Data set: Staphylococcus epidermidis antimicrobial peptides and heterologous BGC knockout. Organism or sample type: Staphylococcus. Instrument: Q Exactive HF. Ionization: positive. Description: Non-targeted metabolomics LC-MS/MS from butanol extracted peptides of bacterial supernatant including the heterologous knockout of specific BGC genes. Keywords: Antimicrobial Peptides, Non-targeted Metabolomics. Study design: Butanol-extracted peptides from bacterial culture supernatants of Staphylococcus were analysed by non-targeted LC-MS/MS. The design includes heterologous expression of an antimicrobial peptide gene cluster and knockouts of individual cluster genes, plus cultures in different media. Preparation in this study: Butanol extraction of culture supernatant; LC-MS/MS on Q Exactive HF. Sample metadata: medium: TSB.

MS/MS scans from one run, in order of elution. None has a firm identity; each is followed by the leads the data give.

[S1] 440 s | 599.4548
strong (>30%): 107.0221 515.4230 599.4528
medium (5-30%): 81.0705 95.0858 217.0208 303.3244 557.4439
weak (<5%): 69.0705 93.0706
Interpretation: Low-mass fragments fit 95.0858 C7H11+, 93.0706 C7H9+, 81.0705 C6H9+, 69.0705 C5H9+.

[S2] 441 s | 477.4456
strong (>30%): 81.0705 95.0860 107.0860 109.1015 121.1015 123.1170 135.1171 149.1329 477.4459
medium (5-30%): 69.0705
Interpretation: Tentative formulas, best first: C35H57+ 0.87. If C35H57+: peaks explained: 109.1015 C8H13+, 95.0860 C7H11+, 81.0705 C6H9+.

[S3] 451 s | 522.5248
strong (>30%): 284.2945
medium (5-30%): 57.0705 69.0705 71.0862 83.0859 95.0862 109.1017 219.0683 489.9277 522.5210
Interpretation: Main product ions: 109.1017 C8H13+, 95.0862 C7H11+, 83.0859 C6H11+, 71.0862 C5H11+, 69.0705 C5H9+, 57.0705 C4H9+. Ion formula C34H68NO2+; adduct and structure open.

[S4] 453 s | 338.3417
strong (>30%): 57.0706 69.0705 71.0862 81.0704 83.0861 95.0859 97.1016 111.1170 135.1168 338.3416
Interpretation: Fragment formulas: 97.1016 C7H13+, 83.0861 C6H11+, 69.0705 C5H9+, 57.0706 C4H9+. Likely formula C22H43NO ([M+H]+, ion C22H44NO+). (p = 0.93)
